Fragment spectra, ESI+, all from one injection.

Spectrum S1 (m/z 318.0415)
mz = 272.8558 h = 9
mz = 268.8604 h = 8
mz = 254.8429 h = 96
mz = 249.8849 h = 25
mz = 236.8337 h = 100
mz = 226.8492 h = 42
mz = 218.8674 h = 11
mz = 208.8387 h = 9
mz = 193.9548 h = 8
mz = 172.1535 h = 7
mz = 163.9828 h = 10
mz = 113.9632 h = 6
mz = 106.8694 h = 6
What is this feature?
Likely inorganic or metal-containing ion. RT = 15 s

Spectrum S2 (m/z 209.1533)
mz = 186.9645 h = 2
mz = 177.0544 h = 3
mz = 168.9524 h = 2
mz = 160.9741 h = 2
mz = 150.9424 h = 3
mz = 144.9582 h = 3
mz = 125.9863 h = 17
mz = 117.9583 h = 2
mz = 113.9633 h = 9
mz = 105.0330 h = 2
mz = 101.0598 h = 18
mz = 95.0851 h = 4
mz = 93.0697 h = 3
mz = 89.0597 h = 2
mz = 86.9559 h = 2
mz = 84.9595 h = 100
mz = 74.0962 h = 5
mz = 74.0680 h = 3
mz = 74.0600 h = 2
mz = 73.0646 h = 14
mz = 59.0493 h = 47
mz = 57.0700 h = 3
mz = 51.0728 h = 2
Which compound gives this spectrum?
Ion formula C13H21O2+; adduct and structure open. Some main peaks are unassigned, so the spectrum may be mixed. RT = 16 s

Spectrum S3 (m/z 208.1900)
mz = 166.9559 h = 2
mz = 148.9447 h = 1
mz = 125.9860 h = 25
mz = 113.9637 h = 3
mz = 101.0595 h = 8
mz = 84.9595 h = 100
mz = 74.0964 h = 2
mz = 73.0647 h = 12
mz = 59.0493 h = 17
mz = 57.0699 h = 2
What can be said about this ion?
Best ion formula, uncertain: C10H26NO3+. This spectrum alone may not be enough to confirm it. Some main peaks are unassigned, so the spectrum may be mixed. RT = 19 s

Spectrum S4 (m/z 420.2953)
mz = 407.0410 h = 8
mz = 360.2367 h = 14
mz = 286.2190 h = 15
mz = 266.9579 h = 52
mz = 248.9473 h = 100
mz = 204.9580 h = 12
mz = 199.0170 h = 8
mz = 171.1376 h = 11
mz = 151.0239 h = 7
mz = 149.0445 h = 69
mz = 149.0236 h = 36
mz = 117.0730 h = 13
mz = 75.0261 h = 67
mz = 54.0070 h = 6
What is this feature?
Fragments with one fitting formula: 171.1376 C10H19O2+, 149.0445 C5H9O5+. RT = 19 s

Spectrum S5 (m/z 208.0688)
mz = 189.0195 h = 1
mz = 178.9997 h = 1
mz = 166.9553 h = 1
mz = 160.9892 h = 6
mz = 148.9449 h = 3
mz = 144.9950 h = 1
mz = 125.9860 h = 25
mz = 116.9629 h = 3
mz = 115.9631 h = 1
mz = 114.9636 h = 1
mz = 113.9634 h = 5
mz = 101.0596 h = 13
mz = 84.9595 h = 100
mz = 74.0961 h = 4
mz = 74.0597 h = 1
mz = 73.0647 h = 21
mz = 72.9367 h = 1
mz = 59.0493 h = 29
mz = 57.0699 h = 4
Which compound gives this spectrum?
Fragments with one fitting formula: 101.0596 C5H9O2+, 73.0647 C4H9O+, 59.0493 C3H7O+. RT = 20 s

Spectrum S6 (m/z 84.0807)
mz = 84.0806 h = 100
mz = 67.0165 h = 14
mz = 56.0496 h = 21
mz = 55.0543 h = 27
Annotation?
Ion C5H10N+, likely [M+H]+ of C5H9N; structure open. RT = 26 s.
Peaks:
84.0806 C5H10N+ (precursor)
56.0496 C3H6N+ (loss of C2H4)
55.0543 C4H7+ (loss of CH3N)
Chance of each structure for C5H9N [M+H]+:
1,2,3,6-Tetrahydropyridine, C1=CCNCC1: 0.30
2-methyl-1-azabicyclo[1.1.1]pentane, CC1C2CN1C2: 0.16
1-Piperideine, C1=NCCCC1: 0.10
other: 0.44

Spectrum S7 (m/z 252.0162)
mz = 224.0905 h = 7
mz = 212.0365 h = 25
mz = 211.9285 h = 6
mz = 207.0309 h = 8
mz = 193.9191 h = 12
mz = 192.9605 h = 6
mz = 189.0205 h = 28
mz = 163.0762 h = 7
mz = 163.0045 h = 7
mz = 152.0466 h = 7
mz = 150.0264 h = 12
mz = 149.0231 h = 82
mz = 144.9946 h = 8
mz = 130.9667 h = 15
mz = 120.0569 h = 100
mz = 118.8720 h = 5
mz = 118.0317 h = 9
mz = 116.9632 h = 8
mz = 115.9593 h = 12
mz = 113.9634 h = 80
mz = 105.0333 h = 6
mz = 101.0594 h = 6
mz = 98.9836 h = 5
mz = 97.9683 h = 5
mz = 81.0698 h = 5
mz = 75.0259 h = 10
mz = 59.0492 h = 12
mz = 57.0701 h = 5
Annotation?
Fragments with one fitting formula: 101.0594 C5H9O2+, 59.0492 C3H7O+, 57.0701 C4H9+. RT = 26 s

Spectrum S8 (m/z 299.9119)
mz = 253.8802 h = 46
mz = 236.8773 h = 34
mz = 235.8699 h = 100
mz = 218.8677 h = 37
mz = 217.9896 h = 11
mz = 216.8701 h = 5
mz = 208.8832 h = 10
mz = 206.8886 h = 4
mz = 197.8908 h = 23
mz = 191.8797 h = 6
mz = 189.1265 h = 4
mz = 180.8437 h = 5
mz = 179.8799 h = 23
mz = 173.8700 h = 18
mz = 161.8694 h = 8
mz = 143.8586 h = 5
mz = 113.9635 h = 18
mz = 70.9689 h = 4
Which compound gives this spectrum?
Likely inorganic or metal-containing ion. RT = 30 s

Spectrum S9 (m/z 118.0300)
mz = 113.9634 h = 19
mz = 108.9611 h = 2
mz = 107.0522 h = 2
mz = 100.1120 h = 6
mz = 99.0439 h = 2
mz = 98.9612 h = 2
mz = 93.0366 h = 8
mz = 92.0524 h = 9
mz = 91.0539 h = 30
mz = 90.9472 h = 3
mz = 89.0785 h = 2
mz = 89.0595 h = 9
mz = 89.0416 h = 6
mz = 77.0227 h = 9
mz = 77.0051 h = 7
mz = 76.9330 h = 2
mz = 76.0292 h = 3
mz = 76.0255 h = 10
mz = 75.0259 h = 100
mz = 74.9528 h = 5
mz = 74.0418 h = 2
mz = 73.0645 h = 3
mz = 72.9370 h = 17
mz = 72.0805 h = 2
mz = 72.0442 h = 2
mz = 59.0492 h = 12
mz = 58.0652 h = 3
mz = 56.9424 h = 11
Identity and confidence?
Best ion formula, uncertain: C4H8NOS+. RT = 32 s.
Peaks:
77.0051 C2H5OS+ (loss of C2H3N)
75.0259 C3H7S+ (loss of HNCO)
59.0492 C3H7O+ (loss of CHNS)

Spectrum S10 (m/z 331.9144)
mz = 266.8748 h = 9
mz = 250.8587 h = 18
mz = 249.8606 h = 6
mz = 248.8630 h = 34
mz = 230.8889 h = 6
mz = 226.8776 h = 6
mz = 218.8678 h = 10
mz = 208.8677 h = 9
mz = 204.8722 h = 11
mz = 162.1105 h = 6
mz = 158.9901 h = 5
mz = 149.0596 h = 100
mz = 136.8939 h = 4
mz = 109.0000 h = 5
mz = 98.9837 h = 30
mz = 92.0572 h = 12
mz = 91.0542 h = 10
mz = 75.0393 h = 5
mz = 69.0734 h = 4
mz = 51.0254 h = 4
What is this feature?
Likely inorganic or metal-containing ion. RT = 38 s

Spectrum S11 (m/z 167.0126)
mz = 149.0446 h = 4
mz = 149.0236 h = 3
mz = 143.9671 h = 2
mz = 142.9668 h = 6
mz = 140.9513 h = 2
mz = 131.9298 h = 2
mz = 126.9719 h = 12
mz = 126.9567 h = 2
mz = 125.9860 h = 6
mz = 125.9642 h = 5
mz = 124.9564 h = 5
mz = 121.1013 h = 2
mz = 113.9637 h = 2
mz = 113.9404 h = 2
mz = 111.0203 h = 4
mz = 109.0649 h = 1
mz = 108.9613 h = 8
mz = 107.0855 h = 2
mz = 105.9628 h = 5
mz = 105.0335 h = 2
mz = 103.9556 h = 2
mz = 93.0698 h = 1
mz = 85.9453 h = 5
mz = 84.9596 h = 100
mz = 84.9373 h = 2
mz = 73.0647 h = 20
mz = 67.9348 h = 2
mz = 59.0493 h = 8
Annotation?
Fragments with one fitting formula: 59.0493 C3H7O+. RT = 45 s

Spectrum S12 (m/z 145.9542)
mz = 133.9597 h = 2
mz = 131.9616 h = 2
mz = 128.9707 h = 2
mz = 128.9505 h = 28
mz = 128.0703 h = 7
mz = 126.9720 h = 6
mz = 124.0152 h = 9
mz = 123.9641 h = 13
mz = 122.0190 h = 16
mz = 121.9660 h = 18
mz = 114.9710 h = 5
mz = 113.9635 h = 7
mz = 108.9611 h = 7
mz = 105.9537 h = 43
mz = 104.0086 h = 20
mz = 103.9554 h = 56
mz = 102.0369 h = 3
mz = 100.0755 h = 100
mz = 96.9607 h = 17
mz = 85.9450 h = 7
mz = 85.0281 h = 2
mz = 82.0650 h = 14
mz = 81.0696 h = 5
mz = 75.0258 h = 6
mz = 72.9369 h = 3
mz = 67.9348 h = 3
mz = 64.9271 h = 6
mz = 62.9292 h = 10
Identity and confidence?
Likely inorganic or metal-containing ion. RT = 46 s

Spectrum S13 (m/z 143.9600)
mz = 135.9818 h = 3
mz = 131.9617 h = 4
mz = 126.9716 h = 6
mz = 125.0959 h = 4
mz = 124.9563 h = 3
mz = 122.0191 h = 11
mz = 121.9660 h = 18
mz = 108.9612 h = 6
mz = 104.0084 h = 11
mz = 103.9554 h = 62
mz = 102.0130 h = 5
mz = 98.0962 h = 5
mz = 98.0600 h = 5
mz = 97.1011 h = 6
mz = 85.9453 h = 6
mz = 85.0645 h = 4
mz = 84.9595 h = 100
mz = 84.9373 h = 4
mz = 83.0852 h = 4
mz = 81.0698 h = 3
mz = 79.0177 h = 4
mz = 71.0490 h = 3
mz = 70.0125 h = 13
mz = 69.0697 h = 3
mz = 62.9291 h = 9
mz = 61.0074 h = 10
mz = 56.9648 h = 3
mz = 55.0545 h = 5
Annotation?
Unassigned. RT = 48 s

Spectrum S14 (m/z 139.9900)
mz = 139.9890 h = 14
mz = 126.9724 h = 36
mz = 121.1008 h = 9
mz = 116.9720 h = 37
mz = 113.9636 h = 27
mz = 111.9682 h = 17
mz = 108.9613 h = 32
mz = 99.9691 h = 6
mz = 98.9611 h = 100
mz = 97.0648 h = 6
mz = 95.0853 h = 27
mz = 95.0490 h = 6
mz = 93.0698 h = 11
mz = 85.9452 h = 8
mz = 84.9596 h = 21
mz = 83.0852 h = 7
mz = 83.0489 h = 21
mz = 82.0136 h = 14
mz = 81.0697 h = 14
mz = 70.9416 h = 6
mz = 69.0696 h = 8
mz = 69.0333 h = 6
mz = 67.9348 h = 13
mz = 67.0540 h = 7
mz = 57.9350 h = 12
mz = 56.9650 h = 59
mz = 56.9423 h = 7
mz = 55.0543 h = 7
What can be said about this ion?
Likely inorganic or metal-containing ion. A better scan would help confirm this. RT = 49 s

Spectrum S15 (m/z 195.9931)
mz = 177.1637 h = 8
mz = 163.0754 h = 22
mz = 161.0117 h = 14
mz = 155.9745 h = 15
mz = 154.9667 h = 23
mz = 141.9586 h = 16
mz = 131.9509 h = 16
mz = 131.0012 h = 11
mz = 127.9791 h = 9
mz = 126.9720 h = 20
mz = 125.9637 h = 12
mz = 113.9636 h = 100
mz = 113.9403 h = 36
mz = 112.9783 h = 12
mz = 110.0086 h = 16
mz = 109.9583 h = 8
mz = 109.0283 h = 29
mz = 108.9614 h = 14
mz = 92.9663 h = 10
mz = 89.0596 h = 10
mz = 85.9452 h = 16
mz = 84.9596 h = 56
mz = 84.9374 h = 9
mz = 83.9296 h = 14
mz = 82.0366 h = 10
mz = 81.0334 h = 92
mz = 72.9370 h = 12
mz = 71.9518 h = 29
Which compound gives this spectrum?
Likely inorganic or metal-containing ion. A better scan would help confirm this. RT = 52 s

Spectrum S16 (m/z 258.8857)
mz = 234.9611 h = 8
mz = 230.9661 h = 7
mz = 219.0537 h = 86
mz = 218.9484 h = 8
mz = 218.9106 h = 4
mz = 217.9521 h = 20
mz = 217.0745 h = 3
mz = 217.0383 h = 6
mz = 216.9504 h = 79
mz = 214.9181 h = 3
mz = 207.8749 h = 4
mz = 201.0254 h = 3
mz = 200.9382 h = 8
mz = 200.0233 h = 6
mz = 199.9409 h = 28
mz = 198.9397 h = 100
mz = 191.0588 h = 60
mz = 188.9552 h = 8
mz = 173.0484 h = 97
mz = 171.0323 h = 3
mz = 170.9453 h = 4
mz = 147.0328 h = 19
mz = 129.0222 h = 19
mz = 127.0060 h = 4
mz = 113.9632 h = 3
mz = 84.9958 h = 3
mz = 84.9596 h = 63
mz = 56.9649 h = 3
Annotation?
Likely inorganic or metal-containing ion. RT = 52 s

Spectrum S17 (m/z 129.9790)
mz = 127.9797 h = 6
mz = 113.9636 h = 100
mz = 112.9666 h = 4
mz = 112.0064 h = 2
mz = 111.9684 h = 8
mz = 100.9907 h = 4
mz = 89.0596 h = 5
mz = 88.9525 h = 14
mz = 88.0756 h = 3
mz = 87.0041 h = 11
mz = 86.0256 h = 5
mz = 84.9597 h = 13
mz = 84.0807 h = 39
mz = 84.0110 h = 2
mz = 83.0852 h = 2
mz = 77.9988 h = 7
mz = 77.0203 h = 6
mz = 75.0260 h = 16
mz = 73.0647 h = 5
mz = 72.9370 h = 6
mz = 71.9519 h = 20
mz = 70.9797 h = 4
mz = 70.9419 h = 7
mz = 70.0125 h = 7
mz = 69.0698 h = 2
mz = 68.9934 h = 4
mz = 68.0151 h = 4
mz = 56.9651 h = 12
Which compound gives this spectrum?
No confident match or formula. RT = 52 s

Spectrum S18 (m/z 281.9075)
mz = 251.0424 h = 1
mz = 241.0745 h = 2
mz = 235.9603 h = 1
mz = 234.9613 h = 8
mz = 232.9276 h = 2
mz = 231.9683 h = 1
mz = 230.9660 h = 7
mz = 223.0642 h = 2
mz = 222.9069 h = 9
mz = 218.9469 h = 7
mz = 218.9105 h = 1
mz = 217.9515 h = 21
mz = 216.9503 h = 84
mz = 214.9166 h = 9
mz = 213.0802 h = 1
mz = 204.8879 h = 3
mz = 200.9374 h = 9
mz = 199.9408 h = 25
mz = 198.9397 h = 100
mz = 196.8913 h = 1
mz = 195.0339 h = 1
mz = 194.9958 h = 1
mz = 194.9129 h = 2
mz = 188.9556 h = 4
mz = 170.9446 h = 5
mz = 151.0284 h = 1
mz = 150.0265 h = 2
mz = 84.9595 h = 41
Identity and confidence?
Likely inorganic or metal-containing ion. RT = 53 s

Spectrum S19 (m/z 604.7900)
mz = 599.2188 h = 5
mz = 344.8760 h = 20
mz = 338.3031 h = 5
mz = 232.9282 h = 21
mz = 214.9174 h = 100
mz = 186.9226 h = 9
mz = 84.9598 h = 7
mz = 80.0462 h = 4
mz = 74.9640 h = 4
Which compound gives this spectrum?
Likely inorganic or metal-containing ion. RT = 54 s

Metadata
The study covers: Bacteria, Fungi
Instrument: Q Exactive Plus
Study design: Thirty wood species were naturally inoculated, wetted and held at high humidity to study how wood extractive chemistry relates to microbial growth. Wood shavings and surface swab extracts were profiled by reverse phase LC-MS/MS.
Material: wood shavings extract
Method: reverse phase LC-MS/MS, Q Exactive Plus
Extract: 50% methanol soak
Dataset: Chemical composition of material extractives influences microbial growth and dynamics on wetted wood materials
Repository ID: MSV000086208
